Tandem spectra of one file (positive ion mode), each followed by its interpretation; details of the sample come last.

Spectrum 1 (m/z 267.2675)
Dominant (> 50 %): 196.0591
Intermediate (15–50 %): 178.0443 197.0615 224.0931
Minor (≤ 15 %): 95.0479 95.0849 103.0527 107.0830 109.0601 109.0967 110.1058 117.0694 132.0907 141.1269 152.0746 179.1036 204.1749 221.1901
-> Ion formula probably C18H35O+. The call may need more than this one scan. Some main peaks are unassigned, so the spectrum may be mixed. Elutes at 481 s.

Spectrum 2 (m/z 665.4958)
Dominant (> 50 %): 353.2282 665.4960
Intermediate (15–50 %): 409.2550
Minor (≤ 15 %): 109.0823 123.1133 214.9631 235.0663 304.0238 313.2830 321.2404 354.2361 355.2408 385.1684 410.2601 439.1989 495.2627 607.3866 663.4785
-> Ion formula probably C37H70NaO8+. Elutes at 703 s.
Assigned peaks: 665.4960 = C37H70NaO8+ (precursor); 409.2550 = C21H38NaO6+; 353.2282 = C18H34NaO5+

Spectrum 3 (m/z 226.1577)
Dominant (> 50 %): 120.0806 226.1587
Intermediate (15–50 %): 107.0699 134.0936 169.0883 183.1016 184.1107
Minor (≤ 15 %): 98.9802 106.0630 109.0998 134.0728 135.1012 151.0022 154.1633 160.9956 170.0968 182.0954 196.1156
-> Ion formula probably C16H20N+. The call may need more than this one scan. Confidence 0.66. Elutes at 544 s.
Assigned peaks: 226.1587 = C16H20N+ (precursor); 184.1107 = C13H14N+; 182.0954 = C13H12N+; 170.0968 = C12H12N+; 169.0883 = C12H11N+•; 120.0806 = C8H10N+; 109.0998 = C8H13+

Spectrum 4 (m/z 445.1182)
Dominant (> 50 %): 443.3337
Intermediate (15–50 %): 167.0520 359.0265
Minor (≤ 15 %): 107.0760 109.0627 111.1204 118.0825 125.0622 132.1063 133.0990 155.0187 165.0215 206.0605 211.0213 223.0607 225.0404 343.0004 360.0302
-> Ion formula C23H20F3N2O2S+; adduct and structure open. This ion alone may not settle the call. Some main peaks are unassigned, so the spectrum may be mixed. Elutes at 550 s.

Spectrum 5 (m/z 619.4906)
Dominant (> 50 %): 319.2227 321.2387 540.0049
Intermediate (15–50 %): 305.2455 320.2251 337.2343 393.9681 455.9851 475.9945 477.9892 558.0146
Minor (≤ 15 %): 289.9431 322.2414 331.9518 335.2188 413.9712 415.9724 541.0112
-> Ion formula C36H68NaO6+; adduct and structure open. Some main peaks are unassigned, so the spectrum may be mixed. Elutes at 524 s.

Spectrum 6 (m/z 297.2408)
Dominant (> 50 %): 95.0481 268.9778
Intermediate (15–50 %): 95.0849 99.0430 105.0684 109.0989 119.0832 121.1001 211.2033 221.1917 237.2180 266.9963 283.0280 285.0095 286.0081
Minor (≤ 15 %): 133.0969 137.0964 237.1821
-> Ion formula C18H33O3+; adduct and structure open. Some main peaks are unassigned, so the spectrum may be mixed. Elutes at 534 s.

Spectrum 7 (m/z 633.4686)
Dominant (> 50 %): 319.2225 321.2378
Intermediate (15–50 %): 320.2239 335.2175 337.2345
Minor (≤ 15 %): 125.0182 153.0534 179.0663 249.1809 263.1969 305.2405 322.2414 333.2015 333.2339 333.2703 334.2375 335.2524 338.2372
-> C36H66NaO7+; most likely C36H66O7 as [M+Na]+. No structure assigned. Confidence 0.71. Elutes at 529 s.
Assigned peaks: 335.2524 = C19H36NaO3+; 335.2175 = C18H32NaO4+; 333.2015 = C18H30NaO4+; 321.2378 = C18H34NaO3+; 319.2225 = C18H32NaO3+; 263.1969 = C15H28NaO2+; 249.1809 = C14H26NaO2+; 179.0663 = C8H12NaO3+; 153.0534 = C8H9O3+

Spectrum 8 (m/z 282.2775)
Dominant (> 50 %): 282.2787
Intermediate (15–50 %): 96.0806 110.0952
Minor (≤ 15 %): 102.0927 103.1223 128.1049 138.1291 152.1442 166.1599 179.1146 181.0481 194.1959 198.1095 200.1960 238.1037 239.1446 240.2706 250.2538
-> Ion formula probably C18H36NO+. Elutes at 676 s.

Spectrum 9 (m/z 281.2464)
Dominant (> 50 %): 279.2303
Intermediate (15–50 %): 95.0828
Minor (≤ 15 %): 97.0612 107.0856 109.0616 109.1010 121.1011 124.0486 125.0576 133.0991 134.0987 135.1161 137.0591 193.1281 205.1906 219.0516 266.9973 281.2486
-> C18H33O2+; most likely C18H32O2 as [M+H]+. No structure assigned. Elutes at 577 s.

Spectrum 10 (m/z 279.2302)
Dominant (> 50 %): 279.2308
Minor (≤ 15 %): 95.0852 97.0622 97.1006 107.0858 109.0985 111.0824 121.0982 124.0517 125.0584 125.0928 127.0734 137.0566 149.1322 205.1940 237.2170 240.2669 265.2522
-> Ion formula probably C18H31O2+. Possibly formed in the source. Elutes at 611 s.

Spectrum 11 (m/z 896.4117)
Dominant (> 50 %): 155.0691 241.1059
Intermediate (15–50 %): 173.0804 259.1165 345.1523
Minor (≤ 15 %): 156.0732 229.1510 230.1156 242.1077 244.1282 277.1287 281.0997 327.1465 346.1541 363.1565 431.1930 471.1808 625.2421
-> [M+NH4]+ of C40H62O21, probably CC(O)CC(=O)OC(C)CC(=O)OC(C)CC(=O)OC(C)CC(=O)OC(C)CC(=O)OC(C)CC(=O)OC(C)CC(=O)OC(C)CC(=O)OC(C)CC(=O)OC(C)CC(=O)O. Class: Carboxylic acids and derivatives. This ion alone may not settle the call. Confidence 0.71. Elutes at 457 s.
Assigned peaks: 363.1565 = C23H23O4+; 345.1523 = C16H25O8+; 327.1465 = C19H21NO4+•; 281.0997 = C14H17O6+; 277.1287 = C12H21O7+; 259.1165 = C12H19O6+; 241.1059 = C12H17O5+; 230.1156 = C14H16NO2+; 173.0804 = C8H13O4+; 155.0691 = C8H11O3+

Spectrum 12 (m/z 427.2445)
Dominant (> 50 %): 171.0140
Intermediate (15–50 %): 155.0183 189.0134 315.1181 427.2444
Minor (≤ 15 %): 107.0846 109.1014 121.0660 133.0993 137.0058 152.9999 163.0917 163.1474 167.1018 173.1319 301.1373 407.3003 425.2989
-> By mass alone: 173.1319 C13H17+, 163.1474 C12H19+, 109.1014 C8H13+, 107.0846 C8H11+. No formula scored well. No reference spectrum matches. Elutes at 564 s.

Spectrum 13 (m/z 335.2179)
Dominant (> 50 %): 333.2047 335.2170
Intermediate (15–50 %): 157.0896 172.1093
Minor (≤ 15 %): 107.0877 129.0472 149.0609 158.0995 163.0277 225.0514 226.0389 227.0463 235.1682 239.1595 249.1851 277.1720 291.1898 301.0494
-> Ion formula probably C18H32NaO4+. The call may need more than this one scan. Elutes at 425 s.

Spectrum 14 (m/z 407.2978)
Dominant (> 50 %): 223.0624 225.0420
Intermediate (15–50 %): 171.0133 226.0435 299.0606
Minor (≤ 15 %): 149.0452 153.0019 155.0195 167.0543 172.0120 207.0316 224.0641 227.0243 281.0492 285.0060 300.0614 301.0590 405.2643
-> Likely siloxane background ion. Confidence 0.95. Elutes at 514 s.

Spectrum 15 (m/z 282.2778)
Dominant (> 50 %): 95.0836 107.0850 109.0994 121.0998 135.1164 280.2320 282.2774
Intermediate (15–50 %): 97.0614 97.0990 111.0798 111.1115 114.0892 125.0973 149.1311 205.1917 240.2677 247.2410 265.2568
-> Ion formula C18H36NO+; adduct and structure open. Elutes at 609 s.

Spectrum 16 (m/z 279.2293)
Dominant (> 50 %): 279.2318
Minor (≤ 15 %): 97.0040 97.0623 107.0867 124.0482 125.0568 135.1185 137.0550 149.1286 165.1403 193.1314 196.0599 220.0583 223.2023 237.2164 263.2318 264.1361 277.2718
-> No formula scored well. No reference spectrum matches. Elutes at 569 s.

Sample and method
Instrument: maXis
Sample metadata: method: C18 reversed phase, ESI positive, maXis Q-TOF; run type: blank
Study: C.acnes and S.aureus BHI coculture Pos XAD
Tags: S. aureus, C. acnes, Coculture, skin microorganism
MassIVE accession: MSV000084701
